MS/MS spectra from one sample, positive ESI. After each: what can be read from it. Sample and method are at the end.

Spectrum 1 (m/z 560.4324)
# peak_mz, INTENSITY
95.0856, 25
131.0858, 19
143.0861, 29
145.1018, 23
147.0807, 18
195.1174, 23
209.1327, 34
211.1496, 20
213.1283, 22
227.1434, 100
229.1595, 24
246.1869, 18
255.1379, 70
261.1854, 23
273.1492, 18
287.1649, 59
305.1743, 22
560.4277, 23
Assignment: Candidate ion formulas, none certain: C34H58NO5+ (score 0.67, explains 83%). If C34H58NO5+: assigned ions: 305.1743 C18H25O4+, 287.1649 C18H23O3+, 273.1492 C17H21O3+, 261.1854 C17H25O2+, 255.1379 C17H19O2+, 229.1595 C16H21O+, 227.1434 C16H19O+, 213.1283 C15H17O+, 209.1327 C16H17+, 195.1174 C15H15+, 147.0807 C10H11O+, 143.0861 C11H11+, 95.0856 C7H11+. Retention 12.1 min.

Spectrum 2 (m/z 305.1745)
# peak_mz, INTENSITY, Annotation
105.0700, 5, C8H9+
129.0184, 100, C5H5O4+
131.0860, 5, 
139.0025, 5, 
145.1013, 4, 
157.0134, 9, 
157.1014, 6, C12H13+
185.0812, 37, C9H13O4+
185.1326, 6, C14H17+
195.1167, 4, C15H15+
199.1487, 5, C15H19+
209.1332, 6, C16H17+ (loss of C2H8O4)
227.1437, 13, C16H19O+ (loss of C2H6O3)
245.1541, 7, C16H21O2+ (loss of C2H4O2)
255.1377, 12, C17H19O2+ (loss of CH6O2)
273.1488, 15, C17H21O3+ (loss of CH4O)
287.1644, 6, C18H23O3+ (loss of H2O)
305.1745, 10, C18H25O4+ precursor
Assignment: Tentative composition C18H25O4+. Another ion of the same compound would help confirm this. Retention 14.7 min.

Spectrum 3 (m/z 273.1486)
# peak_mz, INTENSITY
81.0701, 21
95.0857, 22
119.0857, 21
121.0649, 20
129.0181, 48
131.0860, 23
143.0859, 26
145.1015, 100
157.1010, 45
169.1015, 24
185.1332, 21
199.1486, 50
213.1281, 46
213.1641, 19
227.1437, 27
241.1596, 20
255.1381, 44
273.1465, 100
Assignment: Losses from the precursor: H2O to 255.1381, CH2O2 to 227.1437, C2H4O2 to 213.1281, C2H2O3 to 199.1486. Small ions: 169.1015 C13H13+, 157.1010 C12H13+, 143.0859 C11H11+, 121.0649 C8H9O+, 119.0857 C9H11+, 95.0857 C7H11+, 81.0701 C6H9+. Retention 14.7 min.

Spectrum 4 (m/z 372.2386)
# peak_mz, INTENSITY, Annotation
93.0700, 19, C7H9+
125.0598, 37, C7H9O2+
143.0704, 21, C7H11O3+
155.0704, 20, C8H11O3+
157.0861, 19, C8H13O3+
199.1483, 29, C15H19+
217.1590, 19, 
227.1434, 77, C16H19O+
245.1538, 100, C16H21O2+
255.1382, 37, C17H19O2+
259.1693, 21, C17H23O2+
263.1642, 19, C16H23O3+
273.1486, 83, C17H21O3+ (loss of C2H13NO3)
277.1797, 31, C17H25O3+ (loss of C2H9NO3)
287.1640, 21, C18H23O3+ (loss of CH11NO3)
291.1589, 47, C17H23O4+ (loss of C2H11NO2)
305.1744, 40, C18H25O4+ (loss of CH9NO2)
323.1853, 53, C18H27O5+ (loss of CH7NO)
Assignment: Tentative composition C19H34NO6+. Retention 8.9 min.
Ranked candidates for C19H30O6 [M+NH4]+: 0.16 Pestalotiopsin C, COC1C=C(C)CC(OC(C)=O)C23OC(O)C(C1OC)C2CC3(C)C; 0.04 COC1OC(OC)C2(O)C1=CC(OC(C)=O)C1C(C)(C)CCCC12C; 0.04 Pestalotiopsin J, COC1C=C(C)CC(OC(C)=O)C23OC(OC)C(C1O)C2CC3(C)C; 0.76 other

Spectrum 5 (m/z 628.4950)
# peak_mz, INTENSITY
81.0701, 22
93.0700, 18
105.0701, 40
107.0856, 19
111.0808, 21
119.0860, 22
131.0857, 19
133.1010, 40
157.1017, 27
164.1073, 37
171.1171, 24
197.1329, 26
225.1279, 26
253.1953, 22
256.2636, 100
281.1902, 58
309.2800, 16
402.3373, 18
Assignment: Candidate ion formulas, none certain: C39H66NO5+ (score 0.68, explains 100%). If C39H66NO5+: assigned ions: 402.3373 C26H44NO2+, 309.2800 C20H37O2+, 281.1902 C20H25O+, 256.2636 C16H34NO+, 253.1953 C19H25+, 225.1279 C16H17O+, 197.1329 C15H17+, 171.1171 C13H15+, 164.1073 C10H14NO+, 157.1017 C12H13+, 133.1010 C10H13+, 119.0860 C9H11+, 111.0808 C7H11O+, 107.0856 C8H11+, 105.0701 C8H9+, 93.0700 C7H9+, 81.0701 C6H9+. Retention 12.8 min.

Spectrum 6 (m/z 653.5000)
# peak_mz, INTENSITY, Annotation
109.1013, 100, C8H13+
155.0860, 26, C12H11+
171.1171, 72, C13H15+
172.1207, 39, 
183.1168, 27, C14H15+
197.1328, 56, C15H17+
198.1360, 48, 
217.1227, 46, C14H17O2+
218.1262, 30, 
253.1954, 80, C19H25+
254.1984, 69, 
271.2056, 37, C19H27O+
272.2092, 30, 
282.1940, 27, 
299.2007, 69, C20H27O2+
300.2039, 88, 
309.2780, 47, 
310.2820, 61, 
Assignment: Tentative composition C38H69O8+. Retention 11.5 min.

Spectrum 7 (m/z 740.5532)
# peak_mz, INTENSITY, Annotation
81.0701, 7, C6H9+
89.0596, 19, C4H9O2+
93.0702, 7, C7H9+
95.0856, 4, C7H11+
105.0701, 4, C8H9+
109.1015, 12, C8H13+
119.0856, 4, C9H11+
121.1011, 8, C9H13+
133.0860, 9, C6H13O3+
133.1015, 7, C10H13+
145.1016, 4, 
159.1167, 4, C12H15+
197.1329, 4, C15H17+
309.2787, 100, C20H37O2+
Assignment: Tentative composition C38H78NO12+. Retention 11.4 min.

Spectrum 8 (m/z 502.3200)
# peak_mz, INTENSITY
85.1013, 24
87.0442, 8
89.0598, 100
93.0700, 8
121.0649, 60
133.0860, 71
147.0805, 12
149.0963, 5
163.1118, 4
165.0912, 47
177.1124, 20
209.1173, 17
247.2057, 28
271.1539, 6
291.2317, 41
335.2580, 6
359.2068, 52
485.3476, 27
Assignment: Candidate ion formulas, none certain: C26H48NO6S+ (score 0.80, explains 87%). If C26H48NO6S+: fragments: 335.2580 C21H35O3+, 291.2317 C19H31O2+, 271.1539 C14H23O5+, 247.2057 C17H27O+, 209.1173 C12H17O3+, 165.0912 C10H13O2+, 163.1118 C11H15O+, 149.0963 C10H13O+, 147.0805 C10H11O+, 121.0649 C8H9O+, 93.0700 C7H9+, 87.0442 C4H7O2+, 85.1013 C6H13+. Retention 10.7 min.

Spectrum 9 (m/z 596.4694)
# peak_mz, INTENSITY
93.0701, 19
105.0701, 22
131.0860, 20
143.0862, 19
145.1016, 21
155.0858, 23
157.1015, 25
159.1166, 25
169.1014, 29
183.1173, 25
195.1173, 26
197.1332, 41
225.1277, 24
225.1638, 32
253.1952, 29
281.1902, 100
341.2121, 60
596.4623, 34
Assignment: Candidate ion formulas, none certain: C38H62NO4+ (score 0.45, explains 96%). Small ions: 169.1014 C13H13+, 159.1166 C12H15+, 157.1015 C12H13+, 155.0858 C12H11+, 105.0701 C8H9+, 93.0701 C7H9+. Retention 12.6 min.

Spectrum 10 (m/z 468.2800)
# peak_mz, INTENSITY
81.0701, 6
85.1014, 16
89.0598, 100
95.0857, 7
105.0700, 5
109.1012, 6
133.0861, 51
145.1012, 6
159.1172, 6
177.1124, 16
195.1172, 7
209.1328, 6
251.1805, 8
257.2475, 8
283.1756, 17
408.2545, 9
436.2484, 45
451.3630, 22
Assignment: Small ions: 159.1172 C12H15+, 133.0861 C6H13O3+, 109.1012 C8H13+, 105.0700 C8H9+, 95.0857 C7H11+, 89.0598 C4H9O2+, 85.1014 C6H13+, 81.0701 C6H9+. Retention 10.9 min.

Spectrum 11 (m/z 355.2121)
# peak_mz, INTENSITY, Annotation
107.0857, 23, C8H11+
125.0962, 22, C8H13O+
149.0964, 36, C10H13O+
153.0913, 23, C9H13O2+
167.1432, 34, C11H19O+
177.0913, 30, C11H13O2+
185.1328, 26, C14H17+
187.1120, 45, C13H15O+
209.1337, 20, 
213.1276, 53, 
215.1071, 58, 
227.1434, 45, C16H19O+
231.1383, 33, 
245.1539, 68, C16H21O2+
255.1383, 42, C17H19O2+
273.1487, 54, C17H21O3+ (loss of C2H10O3)
287.1642, 43, C18H23O3+ (loss of CH8O3)
305.1746, 100, C18H25O4+ (loss of CH6O2)
Assignment: Tentative composition C19H31O6+. Retention 9.1 min.

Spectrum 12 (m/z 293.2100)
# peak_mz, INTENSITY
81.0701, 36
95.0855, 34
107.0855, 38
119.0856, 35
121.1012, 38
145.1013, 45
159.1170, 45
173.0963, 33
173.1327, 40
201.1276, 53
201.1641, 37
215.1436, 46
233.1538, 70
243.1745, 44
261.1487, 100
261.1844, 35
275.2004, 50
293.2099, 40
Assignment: Losses from the precursor: H2O to 275.2004, CH4O to 261.1844. Small ions: 173.1327 C13H17+, 159.1170 C12H15+, 121.1012 C9H13+, 119.0856 C9H11+, 107.0855 C8H11+, 95.0855 C7H11+, 81.0701 C6H9+. Retention 9.6 min.

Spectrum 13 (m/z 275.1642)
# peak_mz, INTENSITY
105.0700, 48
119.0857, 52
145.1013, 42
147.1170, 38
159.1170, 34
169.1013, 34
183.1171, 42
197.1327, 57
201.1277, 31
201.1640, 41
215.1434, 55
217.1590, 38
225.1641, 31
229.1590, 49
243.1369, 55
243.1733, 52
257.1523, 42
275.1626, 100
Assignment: Losses from the precursor: CH4O to 243.1369, CH2O2 to 229.1590, C2H4O2 to 215.1434, C2H2O3 to 201.1640. Small ions: 169.1013 C13H13+, 159.1170 C12H15+, 147.1170 C11H15+, 119.0857 C9H11+, 105.0700 C8H9+. Retention 9.5 min.

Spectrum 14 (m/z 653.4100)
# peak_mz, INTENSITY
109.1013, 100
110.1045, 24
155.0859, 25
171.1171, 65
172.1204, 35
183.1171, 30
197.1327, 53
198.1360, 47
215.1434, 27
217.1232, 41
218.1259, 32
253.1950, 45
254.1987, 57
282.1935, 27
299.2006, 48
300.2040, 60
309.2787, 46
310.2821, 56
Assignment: Tentative composition C35H58NO10+. What was isolated is the M+1 isotope of that ion. Retention 11.5 min.

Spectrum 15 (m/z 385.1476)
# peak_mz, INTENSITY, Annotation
95.9066, 2, 
101.0599, 12, C5H9O2+
189.0917, 3, C12H13O2+
285.0948, 51, C11H18NaO7+
344.1557, 3, 
385.1479, 100, C16H26NaO9+ precursor
Assignment: Tentative composition C16H26NaO9+. Retention 13.3 min.

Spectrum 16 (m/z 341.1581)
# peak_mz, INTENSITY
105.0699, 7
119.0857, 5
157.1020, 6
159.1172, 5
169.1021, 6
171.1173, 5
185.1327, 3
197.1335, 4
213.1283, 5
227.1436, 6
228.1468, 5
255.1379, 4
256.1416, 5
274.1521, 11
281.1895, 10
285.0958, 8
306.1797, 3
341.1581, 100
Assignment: Losses from the precursor: C4H8 to 285.0958. Small ions: 171.1173 C13H15+, 159.1172 C12H15+, 119.0857 C9H11+, 105.0699 C8H9+. Retention 13.7 min.

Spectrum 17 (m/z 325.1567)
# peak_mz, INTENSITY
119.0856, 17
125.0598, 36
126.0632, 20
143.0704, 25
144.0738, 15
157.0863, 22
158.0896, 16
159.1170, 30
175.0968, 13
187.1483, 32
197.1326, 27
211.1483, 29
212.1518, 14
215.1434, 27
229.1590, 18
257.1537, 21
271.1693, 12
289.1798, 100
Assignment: Candidate ion formulas, none certain: C18H26ClO3+ (score 0.10, explains 79%). Losses from the precursor: HCl to 289.1798. Small ions: 159.1170 C12H15+, 157.0863 C8H13O3+, 143.0704 C7H11O3+, 125.0598 C7H9O2+, 119.0856 C9H11+. Retention 9.3 min.

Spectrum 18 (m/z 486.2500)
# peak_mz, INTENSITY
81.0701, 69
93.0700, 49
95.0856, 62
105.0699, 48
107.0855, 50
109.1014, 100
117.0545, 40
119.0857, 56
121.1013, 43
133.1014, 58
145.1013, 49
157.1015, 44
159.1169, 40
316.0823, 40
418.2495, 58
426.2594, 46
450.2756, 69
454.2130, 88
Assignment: Small ions: 159.1169 C12H15+, 157.1015 C12H13+, 133.1014 C10H13+, 121.1013 C9H13+, 119.0857 C9H11+, 117.0545 C5H9O3+, 109.1014 C8H13+, 107.0855 C8H11+, 105.0699 C8H9+, 95.0856 C7H11+, 93.0700 C7H9+, 81.0701 C6H9+. Retention 10.8 min.

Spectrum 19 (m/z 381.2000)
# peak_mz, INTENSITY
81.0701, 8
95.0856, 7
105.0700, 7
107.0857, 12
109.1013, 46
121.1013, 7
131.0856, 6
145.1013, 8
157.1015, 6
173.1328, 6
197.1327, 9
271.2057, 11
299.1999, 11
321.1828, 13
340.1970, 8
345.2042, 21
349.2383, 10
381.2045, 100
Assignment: Small ions: 173.1328 C13H17+, 157.1015 C12H13+, 121.1013 C9H13+, 109.1013 C8H13+, 107.0857 C8H11+, 105.0700 C8H9+, 95.0856 C7H11+, 81.0701 C6H9+. Retention 10.5 min.

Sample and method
Source given for the study: environmental samples
Instrument: Q Exactive
Preparation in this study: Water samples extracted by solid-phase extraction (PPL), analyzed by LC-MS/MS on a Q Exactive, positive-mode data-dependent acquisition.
Study design: Untargeted LC-MS/MS of solid-phase extracted dissolved organic matter from coral reef waters around Moorea. Samples include reef and mesocosm incubation waters with corals and algae, plus process blanks.
Sample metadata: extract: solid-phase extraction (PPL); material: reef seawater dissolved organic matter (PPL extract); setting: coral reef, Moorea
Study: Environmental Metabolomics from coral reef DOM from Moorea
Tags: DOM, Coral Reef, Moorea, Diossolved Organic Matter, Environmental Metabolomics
